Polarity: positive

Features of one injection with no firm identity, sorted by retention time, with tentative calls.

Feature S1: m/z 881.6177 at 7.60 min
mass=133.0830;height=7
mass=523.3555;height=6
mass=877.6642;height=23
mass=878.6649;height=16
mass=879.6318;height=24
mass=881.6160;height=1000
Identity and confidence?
Best ion formula, uncertain: C44H90NaO15+. This ion alone may not settle the call.

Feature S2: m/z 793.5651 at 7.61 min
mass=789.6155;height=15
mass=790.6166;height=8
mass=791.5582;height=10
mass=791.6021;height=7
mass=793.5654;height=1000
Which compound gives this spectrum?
Best ion formula, uncertain: C40H82NaO13+. This ion alone may not settle the call.

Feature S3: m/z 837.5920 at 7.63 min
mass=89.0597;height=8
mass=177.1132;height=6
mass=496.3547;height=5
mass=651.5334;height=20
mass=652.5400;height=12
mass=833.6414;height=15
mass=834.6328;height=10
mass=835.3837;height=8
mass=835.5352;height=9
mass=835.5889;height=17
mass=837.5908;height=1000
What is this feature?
Best ion formula, uncertain: C42H86NaO14+. This ion alone may not settle the call.

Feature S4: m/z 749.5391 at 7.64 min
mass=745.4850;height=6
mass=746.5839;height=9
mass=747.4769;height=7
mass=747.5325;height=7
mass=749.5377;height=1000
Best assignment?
Best ion formula, uncertain: C38H78NaO12+. This ion alone may not settle the call.

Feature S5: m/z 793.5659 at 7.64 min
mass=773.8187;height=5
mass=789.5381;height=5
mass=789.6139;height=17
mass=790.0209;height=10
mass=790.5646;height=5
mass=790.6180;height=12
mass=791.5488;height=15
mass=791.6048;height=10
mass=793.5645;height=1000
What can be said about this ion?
Best ion formula, uncertain: C40H82NaO13+. This ion alone may not settle the call.

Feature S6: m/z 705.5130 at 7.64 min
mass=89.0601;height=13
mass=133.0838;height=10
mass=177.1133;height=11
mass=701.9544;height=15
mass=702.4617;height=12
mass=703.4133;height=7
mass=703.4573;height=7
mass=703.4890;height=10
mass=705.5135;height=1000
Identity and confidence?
Best ion formula, uncertain: C36H74NaO11+. This ion alone may not settle the call.

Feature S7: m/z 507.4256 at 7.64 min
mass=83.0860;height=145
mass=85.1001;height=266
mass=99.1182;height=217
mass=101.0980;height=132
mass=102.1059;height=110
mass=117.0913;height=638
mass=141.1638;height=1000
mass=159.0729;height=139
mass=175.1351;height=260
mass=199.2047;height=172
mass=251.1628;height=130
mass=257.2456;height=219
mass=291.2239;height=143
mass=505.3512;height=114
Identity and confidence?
Best ion formula, uncertain: C28H59O7+. This scan alone may not settle the call.

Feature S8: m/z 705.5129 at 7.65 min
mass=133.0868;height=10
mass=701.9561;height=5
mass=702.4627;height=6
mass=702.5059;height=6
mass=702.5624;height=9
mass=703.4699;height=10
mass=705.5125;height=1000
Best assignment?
Best ion formula, uncertain: C36H74NaO11+. This ion alone may not settle the call.

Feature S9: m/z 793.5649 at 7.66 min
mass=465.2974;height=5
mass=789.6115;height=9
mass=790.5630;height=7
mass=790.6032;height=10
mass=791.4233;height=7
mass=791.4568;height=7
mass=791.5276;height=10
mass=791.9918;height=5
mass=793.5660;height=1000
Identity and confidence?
Best ion formula, uncertain: C40H82NaO13+. This ion alone may not settle the call.

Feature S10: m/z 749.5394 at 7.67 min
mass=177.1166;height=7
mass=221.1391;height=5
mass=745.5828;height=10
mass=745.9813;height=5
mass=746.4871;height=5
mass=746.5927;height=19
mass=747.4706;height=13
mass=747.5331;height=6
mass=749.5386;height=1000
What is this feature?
Best ion formula, uncertain: C38H78NaO12+. This ion alone may not settle the call.

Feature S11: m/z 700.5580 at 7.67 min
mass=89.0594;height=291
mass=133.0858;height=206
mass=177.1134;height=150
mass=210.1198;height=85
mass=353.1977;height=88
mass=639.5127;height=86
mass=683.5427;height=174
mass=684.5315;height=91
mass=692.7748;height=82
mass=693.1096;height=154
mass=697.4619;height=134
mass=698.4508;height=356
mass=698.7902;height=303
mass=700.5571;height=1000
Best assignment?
Best ion formula, uncertain: C36H78NO11+.

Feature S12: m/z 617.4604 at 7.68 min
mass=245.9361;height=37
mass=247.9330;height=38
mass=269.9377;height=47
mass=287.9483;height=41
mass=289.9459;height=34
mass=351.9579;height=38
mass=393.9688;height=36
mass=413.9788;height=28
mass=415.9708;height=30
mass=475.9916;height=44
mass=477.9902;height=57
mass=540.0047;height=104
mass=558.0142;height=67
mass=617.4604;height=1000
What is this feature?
Best ion formula, uncertain: C32H66NaO9+. This ion alone may not settle the call.

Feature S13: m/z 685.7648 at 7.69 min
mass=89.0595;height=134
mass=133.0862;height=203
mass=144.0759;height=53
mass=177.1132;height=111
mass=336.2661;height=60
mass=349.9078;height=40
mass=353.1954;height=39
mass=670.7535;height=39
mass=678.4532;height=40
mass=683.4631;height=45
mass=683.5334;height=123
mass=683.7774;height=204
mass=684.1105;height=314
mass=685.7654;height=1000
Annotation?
Small ions: 133.0862 C6H13O3+, 89.0595 C4H9O2+. Commonly read as 133.0862 (polyethylene glycol unit), 89.0595 (polyethylene glycol unit), though other structures fit. Formula: undetermined. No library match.

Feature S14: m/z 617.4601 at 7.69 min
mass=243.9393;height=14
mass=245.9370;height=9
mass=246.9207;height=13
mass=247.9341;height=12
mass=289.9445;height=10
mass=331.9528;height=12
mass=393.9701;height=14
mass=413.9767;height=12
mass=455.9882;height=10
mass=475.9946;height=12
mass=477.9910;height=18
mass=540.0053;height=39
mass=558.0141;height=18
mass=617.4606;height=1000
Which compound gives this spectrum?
Best ion formula, uncertain: C32H66NaO9+. This ion alone may not settle the call.

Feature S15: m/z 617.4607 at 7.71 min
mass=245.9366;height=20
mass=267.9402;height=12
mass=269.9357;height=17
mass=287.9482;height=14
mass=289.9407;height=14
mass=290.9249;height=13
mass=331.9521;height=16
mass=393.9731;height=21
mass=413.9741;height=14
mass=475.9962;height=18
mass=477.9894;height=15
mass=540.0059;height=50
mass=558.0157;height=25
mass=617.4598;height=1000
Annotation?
Best ion formula, uncertain: C32H66NaO9+. This ion alone may not settle the call.

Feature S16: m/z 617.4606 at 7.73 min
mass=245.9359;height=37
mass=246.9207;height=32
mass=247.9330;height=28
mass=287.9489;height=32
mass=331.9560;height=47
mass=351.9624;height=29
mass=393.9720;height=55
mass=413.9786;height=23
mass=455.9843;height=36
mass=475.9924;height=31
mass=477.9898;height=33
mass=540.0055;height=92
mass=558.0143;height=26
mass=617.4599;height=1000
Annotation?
Best ion formula, uncertain: C32H66NaO9+. This ion alone may not settle the call.

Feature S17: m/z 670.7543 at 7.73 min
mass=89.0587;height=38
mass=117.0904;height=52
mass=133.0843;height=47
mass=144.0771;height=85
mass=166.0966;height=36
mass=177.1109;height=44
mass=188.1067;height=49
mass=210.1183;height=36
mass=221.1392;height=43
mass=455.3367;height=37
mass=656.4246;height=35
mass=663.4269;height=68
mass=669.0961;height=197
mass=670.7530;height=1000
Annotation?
Small ions: 144.0771 C5H10N3O2+. Formula: undetermined. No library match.

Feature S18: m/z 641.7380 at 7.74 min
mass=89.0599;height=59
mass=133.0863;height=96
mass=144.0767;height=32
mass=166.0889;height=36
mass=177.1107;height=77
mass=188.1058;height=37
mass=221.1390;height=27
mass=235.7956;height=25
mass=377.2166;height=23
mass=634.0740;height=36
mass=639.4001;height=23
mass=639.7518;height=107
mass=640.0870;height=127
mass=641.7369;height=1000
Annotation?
Small ions: 144.0767 C5H10N3O2+, 133.0863 C6H13O3+, 89.0599 C4H9O2+. Commonly read as 133.0863 (polyethylene glycol unit), 89.0599 (polyethylene glycol unit), though other structures fit. Formula: undetermined. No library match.

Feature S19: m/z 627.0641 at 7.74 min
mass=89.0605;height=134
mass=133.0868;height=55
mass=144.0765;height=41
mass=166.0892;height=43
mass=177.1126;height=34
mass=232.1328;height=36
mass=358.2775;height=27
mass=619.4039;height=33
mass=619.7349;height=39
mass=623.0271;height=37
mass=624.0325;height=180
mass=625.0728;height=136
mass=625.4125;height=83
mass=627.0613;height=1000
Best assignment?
Small ions: 144.0765 C5H10N3O2+, 133.0868 C6H13O3+, 89.0605 C4H9O2+. Commonly read as 133.0868 (polyethylene glycol unit), 89.0605 (polyethylene glycol unit), though other structures fit. Formula: undetermined. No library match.

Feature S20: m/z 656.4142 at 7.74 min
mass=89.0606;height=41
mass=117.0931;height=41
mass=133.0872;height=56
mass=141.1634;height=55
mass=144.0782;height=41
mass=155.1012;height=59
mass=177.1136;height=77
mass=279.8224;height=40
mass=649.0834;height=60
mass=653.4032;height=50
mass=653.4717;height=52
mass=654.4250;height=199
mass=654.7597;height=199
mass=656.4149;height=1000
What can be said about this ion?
Small ions: 141.1634 C10H21+, 89.0606 C4H9O2+. Commonly read as 89.0606 (polyethylene glycol unit), though other structures fit. Formula: undetermined. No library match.

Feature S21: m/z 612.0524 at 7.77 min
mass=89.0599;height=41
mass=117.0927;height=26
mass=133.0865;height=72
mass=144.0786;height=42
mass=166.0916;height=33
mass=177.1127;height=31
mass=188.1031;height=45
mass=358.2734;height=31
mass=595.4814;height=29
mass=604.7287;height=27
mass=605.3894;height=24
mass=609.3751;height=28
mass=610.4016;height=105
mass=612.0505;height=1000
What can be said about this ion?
Small ions: 133.0865 C6H13O3+, 89.0599 C4H9O2+. Commonly read as 133.0865 (polyethylene glycol unit), 89.0599 (polyethylene glycol unit), though other structures fit. Formula: undetermined. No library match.

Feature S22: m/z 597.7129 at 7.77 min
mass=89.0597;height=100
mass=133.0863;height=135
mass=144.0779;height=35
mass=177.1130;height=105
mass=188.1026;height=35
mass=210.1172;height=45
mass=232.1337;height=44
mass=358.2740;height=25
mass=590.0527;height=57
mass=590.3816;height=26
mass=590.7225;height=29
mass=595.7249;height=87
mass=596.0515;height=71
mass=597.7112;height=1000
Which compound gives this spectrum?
Small ions: 133.0863 C6H13O3+, 89.0597 C4H9O2+. Commonly read as 133.0863 (polyethylene glycol unit), 89.0597 (polyethylene glycol unit), though other structures fit. Formula: undetermined. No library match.

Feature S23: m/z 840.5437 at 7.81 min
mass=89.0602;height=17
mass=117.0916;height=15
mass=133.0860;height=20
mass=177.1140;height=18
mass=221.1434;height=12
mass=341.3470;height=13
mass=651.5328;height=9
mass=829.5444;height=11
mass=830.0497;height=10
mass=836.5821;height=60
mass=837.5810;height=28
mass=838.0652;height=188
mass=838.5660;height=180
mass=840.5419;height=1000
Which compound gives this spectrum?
Small ions: 117.0916 C6H13O2+, 89.0602 C4H9O2+. Formula: undetermined. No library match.

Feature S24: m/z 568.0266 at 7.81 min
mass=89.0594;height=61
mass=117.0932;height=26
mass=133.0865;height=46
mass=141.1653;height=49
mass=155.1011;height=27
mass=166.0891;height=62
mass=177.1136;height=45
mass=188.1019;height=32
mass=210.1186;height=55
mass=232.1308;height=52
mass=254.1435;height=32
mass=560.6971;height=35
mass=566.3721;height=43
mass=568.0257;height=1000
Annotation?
Small ions: 133.0865 C6H13O3+, 89.0594 C4H9O2+. Commonly read as 133.0865 (polyethylene glycol unit), 89.0594 (polyethylene glycol unit), though other structures fit. Formula: undetermined. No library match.

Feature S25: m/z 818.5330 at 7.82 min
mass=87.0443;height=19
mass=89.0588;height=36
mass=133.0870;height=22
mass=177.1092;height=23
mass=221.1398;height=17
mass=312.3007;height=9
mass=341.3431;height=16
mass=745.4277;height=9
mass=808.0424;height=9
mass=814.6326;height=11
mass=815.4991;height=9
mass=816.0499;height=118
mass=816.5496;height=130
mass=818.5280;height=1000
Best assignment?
Small ions: 133.0870 C6H13O3+, 87.0443 C4H7O2+. Commonly read as 133.0870 (polyethylene glycol unit), though other structures fit. Formula: undetermined. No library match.

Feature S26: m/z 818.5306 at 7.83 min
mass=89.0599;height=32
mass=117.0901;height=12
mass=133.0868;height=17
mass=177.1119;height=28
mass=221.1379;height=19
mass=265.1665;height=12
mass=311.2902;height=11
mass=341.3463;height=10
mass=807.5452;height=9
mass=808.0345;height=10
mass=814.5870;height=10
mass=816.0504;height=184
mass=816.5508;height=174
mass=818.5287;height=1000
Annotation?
Small ions: 133.0868 C6H13O3+, 89.0599 C4H9O2+. Commonly read as 89.0599 (polyethylene glycol unit), though other structures fit. Formula: undetermined. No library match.

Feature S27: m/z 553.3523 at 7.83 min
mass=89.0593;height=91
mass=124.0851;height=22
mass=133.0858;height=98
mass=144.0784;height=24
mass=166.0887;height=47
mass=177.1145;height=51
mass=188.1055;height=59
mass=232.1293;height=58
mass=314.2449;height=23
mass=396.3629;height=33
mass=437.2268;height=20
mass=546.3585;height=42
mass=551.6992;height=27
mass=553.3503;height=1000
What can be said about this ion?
Best ion formula, uncertain: C32H50NaO6+. This scan alone may not settle the call.

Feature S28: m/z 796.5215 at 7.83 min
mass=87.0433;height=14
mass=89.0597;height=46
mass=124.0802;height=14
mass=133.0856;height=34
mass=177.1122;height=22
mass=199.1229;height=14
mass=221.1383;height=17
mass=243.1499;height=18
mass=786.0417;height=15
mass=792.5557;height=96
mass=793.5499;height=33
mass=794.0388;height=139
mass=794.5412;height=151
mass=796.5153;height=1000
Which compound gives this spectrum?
Small ions: 89.0597 C4H9O2+. Commonly read as 89.0597 (polyethylene glycol unit), though other structures fit. Formula: undetermined. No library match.

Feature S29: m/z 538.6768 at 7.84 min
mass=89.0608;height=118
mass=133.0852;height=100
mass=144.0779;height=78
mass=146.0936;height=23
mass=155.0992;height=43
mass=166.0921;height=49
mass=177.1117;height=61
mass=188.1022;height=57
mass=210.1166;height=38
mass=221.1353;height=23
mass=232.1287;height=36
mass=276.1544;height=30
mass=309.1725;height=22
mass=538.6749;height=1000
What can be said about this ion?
Formula: undetermined. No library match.
